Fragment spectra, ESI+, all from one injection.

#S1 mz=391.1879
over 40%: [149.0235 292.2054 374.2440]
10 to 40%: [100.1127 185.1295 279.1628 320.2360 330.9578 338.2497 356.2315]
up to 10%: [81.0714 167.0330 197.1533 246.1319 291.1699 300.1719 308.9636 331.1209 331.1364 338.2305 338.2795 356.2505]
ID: Fragments with one fitting formula: 100.1127 C6H14N+, 81.0714 C6H9+. tR 31 s.

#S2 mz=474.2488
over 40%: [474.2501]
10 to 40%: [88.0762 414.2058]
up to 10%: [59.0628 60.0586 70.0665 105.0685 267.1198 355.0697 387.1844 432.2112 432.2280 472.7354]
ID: Fragments with one fitting formula: 88.0762 C4H10NO+. Candidate ion formulas, none certain: C24H37NNaO7+ 0.10. tR 34 s.

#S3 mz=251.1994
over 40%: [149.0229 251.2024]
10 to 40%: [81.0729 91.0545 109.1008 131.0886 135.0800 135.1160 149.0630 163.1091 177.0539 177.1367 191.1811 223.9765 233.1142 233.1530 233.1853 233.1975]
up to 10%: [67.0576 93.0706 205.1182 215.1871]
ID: Best ion formula, uncertain: C16H27O2+. A better scan would help confirm this. tR 35 s.

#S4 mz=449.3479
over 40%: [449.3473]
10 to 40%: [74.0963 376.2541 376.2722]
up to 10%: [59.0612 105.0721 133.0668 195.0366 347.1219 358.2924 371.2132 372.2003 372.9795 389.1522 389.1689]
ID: Fragments with one fitting formula: 74.0963 C4H12N+, 59.0612 C2H7N2+. tR 38 s.

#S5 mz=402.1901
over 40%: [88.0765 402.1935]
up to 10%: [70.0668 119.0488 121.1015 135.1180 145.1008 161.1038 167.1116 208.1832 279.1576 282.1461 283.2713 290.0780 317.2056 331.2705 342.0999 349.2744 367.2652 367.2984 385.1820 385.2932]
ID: Fragments with one fitting formula: 88.0765 C4H10NO+. Candidate ion formulas, none certain: C22H28NO6+ 0.27. tR 41 s.

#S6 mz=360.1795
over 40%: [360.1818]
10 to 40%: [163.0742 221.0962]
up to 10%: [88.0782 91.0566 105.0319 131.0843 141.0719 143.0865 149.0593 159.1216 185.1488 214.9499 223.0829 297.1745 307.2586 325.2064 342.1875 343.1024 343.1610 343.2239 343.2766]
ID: Best ion formula, uncertain: C20H26NO5+. A better scan would help confirm this. tR 43 s.

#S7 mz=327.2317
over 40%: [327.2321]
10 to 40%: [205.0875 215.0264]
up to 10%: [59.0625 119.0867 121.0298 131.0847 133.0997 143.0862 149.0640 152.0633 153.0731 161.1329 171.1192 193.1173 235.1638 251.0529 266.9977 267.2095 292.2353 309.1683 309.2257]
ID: Neutral losses: C2H4O2 to 267.2095. Fragments: 267.2095 C20H27+, 161.1329 C12H17+, 143.0862 C11H11+, 131.0847 C10H11+, 121.0298 C7H5O2+, 119.0867 C9H11+. Best ion formula, uncertain: C22H31O2+. tR 46 s.

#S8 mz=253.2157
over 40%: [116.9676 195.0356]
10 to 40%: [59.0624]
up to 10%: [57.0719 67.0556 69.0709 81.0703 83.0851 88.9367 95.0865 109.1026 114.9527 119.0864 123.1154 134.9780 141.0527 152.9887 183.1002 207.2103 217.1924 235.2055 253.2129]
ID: Composition C16H29O2+; not identified further. This ion alone may not settle the call. Some main peaks are unassigned, so the spectrum may be mixed. tR 48 s.

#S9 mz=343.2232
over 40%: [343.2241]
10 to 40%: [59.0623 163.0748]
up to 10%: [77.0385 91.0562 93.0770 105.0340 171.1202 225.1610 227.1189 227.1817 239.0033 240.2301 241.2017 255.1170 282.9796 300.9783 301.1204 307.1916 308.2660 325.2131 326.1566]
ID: Neutral losses: H2O to 325.2131. Best ion formula, uncertain: C20H32NaO3+. A better scan would help confirm this. tR 50 s.

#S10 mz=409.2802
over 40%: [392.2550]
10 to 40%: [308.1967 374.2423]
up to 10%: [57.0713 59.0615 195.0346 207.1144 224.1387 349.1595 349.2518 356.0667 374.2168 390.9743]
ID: Neutral losses: NH3 to 392.2550, H2O + NH3 to 374.2423. Peaks explained: 392.2550 C21H34N3O4+, 374.2423 C21H32N3O3+, 308.1967 C16H26N3O3+, 207.1144 C11H15N2O2+. Best ion formula, uncertain: C21H37N4O4+. tR 51 s.
Ranked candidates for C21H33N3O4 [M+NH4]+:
  CC(C)(C)C(=O)Nc1cc(NC(=O)C(C)(C)C)c(O)c(NC(=O)C(C)(C)C)c1 (in silico), p=0.17
  something else, p=0.83

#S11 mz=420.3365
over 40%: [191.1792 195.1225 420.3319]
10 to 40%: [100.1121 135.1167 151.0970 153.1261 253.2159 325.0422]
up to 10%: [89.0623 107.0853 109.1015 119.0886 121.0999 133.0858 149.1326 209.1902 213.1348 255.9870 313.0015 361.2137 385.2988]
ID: Neutral losses: H2O + NH3 to 385.2988. Main product ions: 195.1225 C8H19O5+, 191.1792 C14H23+, 151.0970 C6H15O4+, 135.1167 C10H15+. Likely formula C22H42O6 ([M+NH4]+, ion C22H46NO6+). tR 51 s.

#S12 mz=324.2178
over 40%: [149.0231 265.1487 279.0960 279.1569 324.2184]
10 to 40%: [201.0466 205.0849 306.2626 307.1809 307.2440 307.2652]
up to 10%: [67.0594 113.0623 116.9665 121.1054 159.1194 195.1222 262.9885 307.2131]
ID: Best ion formula, uncertain: C18H30NO4+. tR 71 s.

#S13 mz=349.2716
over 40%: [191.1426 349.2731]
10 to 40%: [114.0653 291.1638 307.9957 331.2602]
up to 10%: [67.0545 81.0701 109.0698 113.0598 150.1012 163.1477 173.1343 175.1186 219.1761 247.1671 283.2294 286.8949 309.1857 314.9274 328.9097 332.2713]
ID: Neutral losses: H2O to 331.2602. Fragments with one fitting formula: 114.0653 C4H8N3O+, 81.0701 C6H9+, 67.0545 C5H7+. tR 81 s.

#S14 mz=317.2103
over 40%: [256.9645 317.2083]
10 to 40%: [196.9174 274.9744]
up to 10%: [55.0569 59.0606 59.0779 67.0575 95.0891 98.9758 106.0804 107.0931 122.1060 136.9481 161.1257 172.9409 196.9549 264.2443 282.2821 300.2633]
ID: Best ion formula, uncertain: C18H30NaO3+. This ion alone may not settle the call. tR 84 s.

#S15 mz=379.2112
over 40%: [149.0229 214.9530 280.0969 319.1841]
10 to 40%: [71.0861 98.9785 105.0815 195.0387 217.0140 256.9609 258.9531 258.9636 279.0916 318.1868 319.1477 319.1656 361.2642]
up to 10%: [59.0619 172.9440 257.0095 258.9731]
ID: Best ion formula, uncertain: C21H31O6+. This ion alone may not settle the call. tR 92 s.

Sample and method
Organism or sample type: Homo sapiens
Material: cultured liver cells
Method: positive mode QTOF
Strain: HepG2
Study: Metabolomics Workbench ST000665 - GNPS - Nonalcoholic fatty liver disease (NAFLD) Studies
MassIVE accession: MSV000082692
